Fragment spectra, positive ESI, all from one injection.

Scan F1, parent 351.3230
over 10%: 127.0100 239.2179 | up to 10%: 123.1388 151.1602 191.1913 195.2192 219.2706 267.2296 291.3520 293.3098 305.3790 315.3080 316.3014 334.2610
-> Best ion formula, uncertain: C19H39N6+. A better scan would help confirm this. Some main peaks are unassigned, so the spectrum may be mixed. Observed at 22.1 min.

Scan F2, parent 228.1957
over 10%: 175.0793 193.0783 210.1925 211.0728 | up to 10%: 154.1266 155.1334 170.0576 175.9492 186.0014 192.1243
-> Ion formula C13H26NO2+; adduct and structure open. A better scan would help confirm this. Some main peaks are unassigned, so the spectrum may be mixed. Observed at 22.1 min.

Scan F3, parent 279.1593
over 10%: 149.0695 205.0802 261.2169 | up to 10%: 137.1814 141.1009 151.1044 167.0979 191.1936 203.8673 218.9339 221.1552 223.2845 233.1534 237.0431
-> Ion formula C16H23O4+; adduct and structure open. A better scan would help confirm this. Some main peaks are unassigned, so the spectrum may be mixed. Observed at 22.3 min.

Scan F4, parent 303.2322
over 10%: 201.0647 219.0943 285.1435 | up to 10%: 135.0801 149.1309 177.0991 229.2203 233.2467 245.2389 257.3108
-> Ion formula C20H31O2+; adduct and structure open. A better scan would help confirm this. Some main peaks are unassigned, so the spectrum may be mixed. Observed at 22.3 min.

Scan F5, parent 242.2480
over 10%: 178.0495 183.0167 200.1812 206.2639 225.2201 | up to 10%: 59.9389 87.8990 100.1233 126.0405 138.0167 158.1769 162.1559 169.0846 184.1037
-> Best ion formula, uncertain: C15H32NO+. Some main peaks are unassigned, so the spectrum may be mixed. Observed at 22.4 min.

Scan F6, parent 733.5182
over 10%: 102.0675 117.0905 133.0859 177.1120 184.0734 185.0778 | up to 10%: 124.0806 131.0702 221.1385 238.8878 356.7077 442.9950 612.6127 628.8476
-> Low-mass fragments fit 133.0859 C6H13O3+, 131.0702 C6H11O3+. Observed at 22.4 min.

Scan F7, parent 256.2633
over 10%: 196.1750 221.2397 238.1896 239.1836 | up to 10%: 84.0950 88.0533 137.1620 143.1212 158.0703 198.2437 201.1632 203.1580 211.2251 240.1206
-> Best ion formula, uncertain: C16H34NO+. A better scan would help confirm this. Some main peaks are unassigned, so the spectrum may be mixed. Observed at 22.5 min.

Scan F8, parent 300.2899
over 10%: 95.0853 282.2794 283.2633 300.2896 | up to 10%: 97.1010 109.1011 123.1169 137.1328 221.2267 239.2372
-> Likely Palmitoylethanolamide, CCCCCCCCCCCCCCCC(=O)NCCO or a close isomer (C18H37NO2, [M+H]+). Class: Organonitrogen compounds. Estimated probability 0.74. Observed at 22.5 min.
Candidates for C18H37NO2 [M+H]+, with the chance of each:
  Palmitoylethanolamide, CCCCCCCCCCCCCCCC(=O)NCCO (0.74)
  2-aminoethyl hexadecanoate, CCCCCCCCCCCCCCCC(=O)OCCN (0.04)
  not listed (0.22)
Peak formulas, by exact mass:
  95.0853 C7H11+
  109.1011 C8H13+
  123.1169 C9H15+
  239.2372 C16H31O+ loss of C2H7NO
  282.2794 C18H36NO+ loss of H2O
  283.2633 C18H35O2+ loss of NH3
  300.2896 precursor

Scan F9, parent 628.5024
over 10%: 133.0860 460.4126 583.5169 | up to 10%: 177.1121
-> Best ion formula, uncertain: C32H70NO10+. Some main peaks are unassigned, so the spectrum may be mixed. Observed at 22.6 min.

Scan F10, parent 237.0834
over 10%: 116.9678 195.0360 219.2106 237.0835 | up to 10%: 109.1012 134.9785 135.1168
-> Reads as calcium adduct ion (CaC8H21O3S+). Estimated probability 0.93. Observed at 22.6 min.

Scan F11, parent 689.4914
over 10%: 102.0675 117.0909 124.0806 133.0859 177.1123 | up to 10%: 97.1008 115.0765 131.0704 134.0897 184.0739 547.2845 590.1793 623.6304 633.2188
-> Low-mass fragments fit 133.0859 C6H13O3+, 117.0909 C6H13O2+, 97.1008 C7H13+. Observed at 22.7 min.

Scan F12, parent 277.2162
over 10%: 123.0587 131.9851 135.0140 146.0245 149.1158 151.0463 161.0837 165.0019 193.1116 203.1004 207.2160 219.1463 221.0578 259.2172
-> Ion formula C18H29O2+; adduct and structure open. A better scan would help confirm this. Some main peaks are unassigned, so the spectrum may be mixed. Observed at 22.8 min.

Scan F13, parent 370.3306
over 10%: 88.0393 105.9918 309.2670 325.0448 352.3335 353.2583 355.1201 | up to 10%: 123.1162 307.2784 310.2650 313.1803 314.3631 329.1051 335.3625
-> Ion formula C22H44NO3+; adduct and structure open. A better scan would help confirm this. Some main peaks are unassigned, so the spectrum may be mixed. Observed at 23.0 min.

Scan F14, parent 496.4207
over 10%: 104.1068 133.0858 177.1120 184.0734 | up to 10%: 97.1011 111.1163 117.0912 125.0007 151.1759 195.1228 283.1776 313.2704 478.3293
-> Low-mass fragments fit 133.0858 C6H13O3+, 104.1068 C5H14NO+. Observed at 23.2 min.

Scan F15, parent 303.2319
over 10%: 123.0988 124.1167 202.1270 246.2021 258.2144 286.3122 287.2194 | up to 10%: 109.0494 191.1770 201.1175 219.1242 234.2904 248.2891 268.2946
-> Ion formula C20H31O2+; adduct and structure open. A better scan would help confirm this. Some main peaks are unassigned, so the spectrum may be mixed. Observed at 23.3 min.

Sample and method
Species: Homo sapiens
Mass spectrometer: LTQ Orbitrap Velos
Run details: treatment: icMERS-CoV infection; material: primary lung fibroblasts; time: 12 h; method: lipidomics LC-MS/MS, positive mode, HSS T3, LTQ Orbitrap Velos
Title: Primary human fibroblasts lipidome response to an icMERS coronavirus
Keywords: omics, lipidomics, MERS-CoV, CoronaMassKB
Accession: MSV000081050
